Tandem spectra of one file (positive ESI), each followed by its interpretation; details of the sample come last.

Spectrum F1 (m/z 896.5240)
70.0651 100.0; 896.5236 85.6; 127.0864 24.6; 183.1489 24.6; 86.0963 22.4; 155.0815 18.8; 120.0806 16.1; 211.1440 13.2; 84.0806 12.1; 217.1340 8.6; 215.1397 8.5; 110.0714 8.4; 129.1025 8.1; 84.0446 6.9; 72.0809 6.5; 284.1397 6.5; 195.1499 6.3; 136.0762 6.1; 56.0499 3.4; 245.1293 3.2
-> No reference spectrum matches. No formula scored well. Small ions: 155.0815 C7H11N2O2+, 129.1025 C6H13N2O+, 127.0864 C6H11N2O+, 120.0806 C8H10N+, 110.0714 C5H8N3+, 86.0963 C5H12N+, 84.0806 C5H10N+, 84.0446 C4H6NO+, 72.0809 C4H10N+, 70.0651 C4H8N+. Commonly read as 120.0806 (phenylalanine immonium), 86.0963 (leucine or isoleucine immonium), 70.0651 (proline immonium), though other structures fit. Retention time: 305 s.

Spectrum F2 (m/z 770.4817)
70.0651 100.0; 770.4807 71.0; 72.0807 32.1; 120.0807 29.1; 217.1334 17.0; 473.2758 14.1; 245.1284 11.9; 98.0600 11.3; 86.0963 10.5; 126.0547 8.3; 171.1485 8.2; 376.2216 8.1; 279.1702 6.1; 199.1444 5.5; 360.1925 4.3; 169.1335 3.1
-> C40H64N7O8+; most likely C40H63N7O8 as [M+H]+. No structure assigned. Estimated probability 0.85. Retention time: 307 s.
Peak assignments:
m/z 770.4807 precursor
m/z 473.2758 C25H37N4O5+
m/z 279.1702 C15H23N2O3+
m/z 245.1284 C14H17N2O2+
m/z 217.1334 C13H17N2O+
m/z 199.1444 C10H19N2O2+
m/z 171.1485 C9H19N2O+
m/z 126.0547 C6H8NO2+
m/z 120.0807 C8H10N+
m/z 98.0600 C5H8NO+
m/z 86.0963 C5H12N+
m/z 72.0807 C4H10N+
m/z 70.0651 C4H8N+
Possible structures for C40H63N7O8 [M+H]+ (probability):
CC(C)CC(NC(=O)C(Cc1ccccc1)NC(=O)C1CCCN1C(=O)C1CCCN1C(=O)C(NC(=O)C(NC(=O)C(N)C(C)C)C(C)C)C(C)C)C(=O)O (in silico) 0.13
CCC(C)C(NC(=O)C(Cc1ccccc1)NC(=O)C1CCCN1C(=O)C1CCCN1C(=O)C(NC(=O)C(NC(=O)C(N)C(C)C)C(C)C)C(C)C)C(=O)O (in silico) 0.03
other 0.84

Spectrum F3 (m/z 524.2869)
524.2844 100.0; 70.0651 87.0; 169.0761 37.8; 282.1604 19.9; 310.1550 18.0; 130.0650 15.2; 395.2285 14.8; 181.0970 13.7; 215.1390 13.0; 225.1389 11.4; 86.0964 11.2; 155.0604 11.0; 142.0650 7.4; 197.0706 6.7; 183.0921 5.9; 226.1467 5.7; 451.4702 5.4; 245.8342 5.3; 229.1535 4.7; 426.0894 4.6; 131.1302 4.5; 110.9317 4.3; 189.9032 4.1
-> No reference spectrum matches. Tentative formulas, best first: C28H38N5O5+ 0.13. Small ions: 169.0761 C11H9N2+, 155.0604 C10H7N2+, 142.0650 C10H8N+, 130.0650 C9H8N+, 86.0964 C5H12N+, 70.0651 C4H8N+. Commonly read as 130.0650 (indole methylene), 70.0651 (proline immonium), though other structures fit. Retention time: 309 s.

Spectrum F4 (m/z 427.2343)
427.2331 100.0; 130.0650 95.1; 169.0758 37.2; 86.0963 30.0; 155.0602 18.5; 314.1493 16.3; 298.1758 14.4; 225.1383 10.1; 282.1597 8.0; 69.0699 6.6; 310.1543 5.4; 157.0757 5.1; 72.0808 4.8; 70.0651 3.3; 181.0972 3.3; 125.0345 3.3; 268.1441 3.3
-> Tentative composition C23H31N4O4+. Estimated probability 0.51. Retention time: 302 s.
Peak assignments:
m/z 427.2331 precursor
m/z 314.1493 C17H20N3O3+ (C6H11NO lost)
m/z 310.1543 C18H20N3O2+ (C5H11NO2 lost)
m/z 298.1758 C14H24N3O4+ (C9H7N lost)
m/z 282.1597 C17H20N3O+ (C6H11NO3 lost)
m/z 225.1383 C15H17N2+
m/z 169.0758 C11H9N2+
m/z 157.0757 C10H9N2+
m/z 155.0602 C10H7N2+
m/z 130.0650 C9H8N+
m/z 86.0963 C5H12N+
m/z 72.0808 C4H10N+
m/z 69.0699 C5H9+

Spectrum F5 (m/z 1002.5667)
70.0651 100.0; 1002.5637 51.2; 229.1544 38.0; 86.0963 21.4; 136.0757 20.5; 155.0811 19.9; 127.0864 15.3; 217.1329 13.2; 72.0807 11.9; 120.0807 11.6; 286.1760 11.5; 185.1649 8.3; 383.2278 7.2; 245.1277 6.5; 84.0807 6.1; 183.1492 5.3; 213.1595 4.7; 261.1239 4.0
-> Tentative composition C52H76N9O11+. Estimated probability 0.78. Retention time: 302 s.
Peak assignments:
m/z 1002.5637 precursor
m/z 286.1760 C13H24N3O4+
m/z 261.1239 C14H17N2O3+
m/z 245.1277 C14H17N2O2+
m/z 229.1544 C11H21N2O3+
m/z 217.1329 C13H17N2O+
m/z 213.1595 C11H21N2O2+
m/z 185.1649 C10H21N2O+
m/z 183.1492 C10H19N2O+
m/z 155.0811 C7H11N2O2+
m/z 136.0757 C8H10NO+
m/z 127.0864 C6H11N2O+
m/z 120.0807 C8H10N+
m/z 86.0963 C5H12N+
m/z 84.0807 C5H10N+
m/z 72.0807 C4H10N+
m/z 70.0651 C4H8N+

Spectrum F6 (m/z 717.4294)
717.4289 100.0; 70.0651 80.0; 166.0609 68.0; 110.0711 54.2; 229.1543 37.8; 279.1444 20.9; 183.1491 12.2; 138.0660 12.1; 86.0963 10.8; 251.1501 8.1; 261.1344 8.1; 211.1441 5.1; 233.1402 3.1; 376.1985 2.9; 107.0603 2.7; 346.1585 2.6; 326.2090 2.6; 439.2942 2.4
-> C35H57N8O8+; most likely C35H56N8O8 as [M+H]+. No structure assigned. Estimated probability 0.86. Retention time: 303 s.
Peak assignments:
m/z 717.4289 precursor
m/z 261.1344 C13H17N4O2+
m/z 251.1501 C12H19N4O2+
m/z 229.1543 C11H21N2O3+
m/z 211.1441 C11H19N2O2+
m/z 183.1491 C10H19N2O+
m/z 166.0609 C7H8N3O2+
m/z 138.0660 C6H8N3O+
m/z 110.0711 C5H8N3+
m/z 86.0963 C5H12N+
m/z 70.0651 C4H8N+

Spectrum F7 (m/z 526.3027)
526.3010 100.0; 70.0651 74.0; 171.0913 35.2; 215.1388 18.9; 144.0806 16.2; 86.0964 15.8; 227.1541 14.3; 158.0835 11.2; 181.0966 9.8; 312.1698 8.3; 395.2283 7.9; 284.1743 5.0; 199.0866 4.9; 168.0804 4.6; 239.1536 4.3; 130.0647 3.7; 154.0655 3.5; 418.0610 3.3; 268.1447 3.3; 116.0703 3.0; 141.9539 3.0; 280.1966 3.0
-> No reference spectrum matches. Tentative formulas, best first: C28H40N5O5+ 0.21. Small ions: 171.0913 C11H11N2+, 144.0806 C10H10N+, 86.0964 C5H12N+, 70.0651 C4H8N+. Commonly read as 86.0964 (leucine or isoleucine immonium), 70.0651 (proline immonium), though other structures fit. Retention time: 305 s.

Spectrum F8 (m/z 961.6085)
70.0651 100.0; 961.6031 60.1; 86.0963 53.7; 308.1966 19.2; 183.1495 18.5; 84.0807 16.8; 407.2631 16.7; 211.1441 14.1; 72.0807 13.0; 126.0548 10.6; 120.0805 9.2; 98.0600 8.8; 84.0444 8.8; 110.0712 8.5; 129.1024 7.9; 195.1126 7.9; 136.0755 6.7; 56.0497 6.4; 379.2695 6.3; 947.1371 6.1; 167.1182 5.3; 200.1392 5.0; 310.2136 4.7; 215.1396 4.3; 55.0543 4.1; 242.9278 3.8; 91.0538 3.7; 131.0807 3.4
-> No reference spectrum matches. No formula scored well. Small ions: 167.1182 C9H15N2O+, 136.0755 C8H10NO+, 129.1024 C6H13N2O+, 126.0548 C6H8NO2+, 120.0805 C8H10N+, 110.0712 C5H8N3+, 98.0600 C5H8NO+, 86.0963 C5H12N+, 84.0807 C5H10N+, 84.0444 C4H6NO+, 72.0807 C4H10N+, 70.0651 C4H8N+, 56.0497 C3H6N+. Commonly read as 86.0963 (leucine or isoleucine immonium), 84.0807 (lysine or pipecolate immonium), 70.0651 (proline immonium), though other structures fit. Retention time: 314 s.

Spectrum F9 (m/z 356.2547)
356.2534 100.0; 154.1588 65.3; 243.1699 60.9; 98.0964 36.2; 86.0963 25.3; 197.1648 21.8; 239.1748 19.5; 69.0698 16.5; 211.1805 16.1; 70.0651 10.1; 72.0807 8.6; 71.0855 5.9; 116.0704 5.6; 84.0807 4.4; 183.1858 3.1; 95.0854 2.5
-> C18H34N3O4+; most likely C18H33N3O4 as [M+H]+. No structure assigned. Estimated probability 0.80. Retention time: 302 s.
Peak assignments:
m/z 356.2534 precursor
m/z 243.1699 C12H23N2O3+ (C6H11NO lost)
m/z 239.1748 C13H23N2O2+ (C5H11NO2 lost)
m/z 211.1805 C12H23N2O+ (C6H11NO3 lost)
m/z 197.1648 C11H21N2O+ (C7H13NO3 lost)
m/z 183.1858 C11H23N2+ (C7H11NO4 lost)
m/z 154.1588 C10H20N+
m/z 116.0704 C5H10NO2+
m/z 98.0964 C6H12N+
m/z 86.0963 C5H12N+
m/z 84.0807 C5H10N+
m/z 72.0807 C4H10N+
m/z 71.0855 C5H11+
m/z 70.0651 C4H8N+
m/z 69.0698 C5H9+

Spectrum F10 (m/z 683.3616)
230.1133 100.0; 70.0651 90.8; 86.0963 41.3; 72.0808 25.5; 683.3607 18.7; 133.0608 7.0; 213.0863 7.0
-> Tentative composition C31H51N6O11+. Estimated probability 0.88. Retention time: 317 s.
Peak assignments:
m/z 683.3607 precursor
m/z 230.1133 C9H16N3O4+
m/z 213.0863 C9H13N2O4+
m/z 133.0608 C4H9N2O3+
m/z 86.0963 C5H12N+
m/z 72.0808 C4H10N+
m/z 70.0651 C4H8N+

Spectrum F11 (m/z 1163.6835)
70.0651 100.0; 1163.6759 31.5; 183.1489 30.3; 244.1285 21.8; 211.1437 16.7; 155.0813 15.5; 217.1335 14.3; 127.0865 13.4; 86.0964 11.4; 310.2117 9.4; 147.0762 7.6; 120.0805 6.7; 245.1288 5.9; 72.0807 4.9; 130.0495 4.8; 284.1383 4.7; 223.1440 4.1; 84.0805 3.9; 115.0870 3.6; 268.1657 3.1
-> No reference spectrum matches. No formula scored well. Small ions: 155.0813 C7H11N2O2+, 147.0762 C5H11N2O3+, 127.0865 C6H11N2O+, 120.0805 C8H10N+, 86.0964 C5H12N+, 70.0651 C4H8N+. Commonly read as 70.0651 (proline immonium), though other structures fit. Retention time: 309 s.

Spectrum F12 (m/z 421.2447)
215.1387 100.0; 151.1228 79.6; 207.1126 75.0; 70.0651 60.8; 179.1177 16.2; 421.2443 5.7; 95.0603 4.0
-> C21H33N4O5+; most likely C21H32N4O5 as [M+H]+. No structure assigned. Estimated probability 0.81. Retention time: 314 s.
Peak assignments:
m/z 421.2443 precursor
m/z 215.1387 C10H19N2O3+
m/z 207.1126 C11H15N2O2+
m/z 179.1177 C10H15N2O+
m/z 151.1228 C9H15N2+
m/z 95.0603 C5H7N2+
m/z 70.0651 C4H8N+

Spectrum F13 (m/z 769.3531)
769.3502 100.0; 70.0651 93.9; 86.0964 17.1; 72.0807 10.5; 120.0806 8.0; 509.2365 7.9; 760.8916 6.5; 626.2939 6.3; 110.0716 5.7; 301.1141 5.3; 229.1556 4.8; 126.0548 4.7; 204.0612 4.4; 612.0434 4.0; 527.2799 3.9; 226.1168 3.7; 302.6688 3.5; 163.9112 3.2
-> C39H50N6NaO9+; most likely C39H50N6O9 as [M+Na]+. No structure assigned. This scan alone may not settle the call. Estimated probability 0.91. Retention time: 305 s.
Peak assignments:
m/z 769.3502 precursor
m/z 626.2939 C33H41N5NaO6+ (C6H9NO3 lost)
m/z 301.1141 C11H17N4O6+
m/z 229.1556 C14H22NaO+
m/z 204.0612 C6H10N3O5+
m/z 126.0548 C6H8NO2+
m/z 120.0806 C8H10N+
m/z 110.0716 C5H8N3+
m/z 86.0964 C5H12N+
m/z 72.0807 C4H10N+
m/z 70.0651 C4H8N+

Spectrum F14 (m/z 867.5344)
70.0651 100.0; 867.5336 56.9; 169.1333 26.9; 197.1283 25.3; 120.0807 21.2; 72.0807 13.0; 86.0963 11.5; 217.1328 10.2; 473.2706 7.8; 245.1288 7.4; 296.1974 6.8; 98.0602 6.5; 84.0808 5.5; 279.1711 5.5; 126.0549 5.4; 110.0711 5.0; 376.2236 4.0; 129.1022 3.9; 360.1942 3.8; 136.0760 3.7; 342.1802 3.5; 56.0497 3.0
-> C45H71N8O9+; most likely C45H70N8O9 as [M+H]+. No structure assigned. Estimated probability 0.84. Retention time: 313 s.
Peak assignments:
m/z 867.5336 precursor
m/z 296.1974 C15H26N3O3+
m/z 279.1711 C15H23N2O3+
m/z 245.1288 C14H17N2O2+
m/z 217.1328 C13H17N2O+
m/z 197.1283 C10H17N2O2+
m/z 169.1333 C9H17N2O+
m/z 126.0549 C6H8NO2+
m/z 120.0807 C8H10N+
m/z 110.0711 C5H8N3+
m/z 98.0602 C5H8NO+
m/z 86.0963 C5H12N+
m/z 84.0808 C5H10N+
m/z 72.0807 C4H10N+
m/z 70.0651 C4H8N+

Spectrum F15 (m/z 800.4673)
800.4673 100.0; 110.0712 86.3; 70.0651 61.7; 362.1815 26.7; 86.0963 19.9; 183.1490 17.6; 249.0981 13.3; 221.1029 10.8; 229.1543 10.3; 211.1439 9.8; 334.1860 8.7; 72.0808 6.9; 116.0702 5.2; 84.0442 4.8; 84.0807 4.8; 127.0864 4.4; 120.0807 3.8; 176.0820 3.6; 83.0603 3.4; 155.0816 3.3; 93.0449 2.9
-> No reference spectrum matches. No formula scored well. Small ions: 127.0864 C6H11N2O+, 116.0702 C5H10NO2+, 110.0712 C5H8N3+, 86.0963 C5H12N+, 84.0807 C5H10N+, 84.0442 C4H6NO+, 72.0808 C4H10N+, 70.0651 C4H8N+. Commonly read as 110.0712 (histidine immonium), 86.0963 (leucine or isoleucine immonium), 70.0651 (proline immonium), though other structures fit. Retention time: 301 s.

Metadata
Organism: Pseudomonas aeruginosa
Instrument: Q Exactive
Extract: methanol
Strain: isolate VVP11
Medium: Lysogeny Broth (LB)
Material: culture
Health: cystic fibrosis clinical isolate
Project: P aeruginosa specialized metabolome
Keywords: cystic fibrosis, pseudomonas
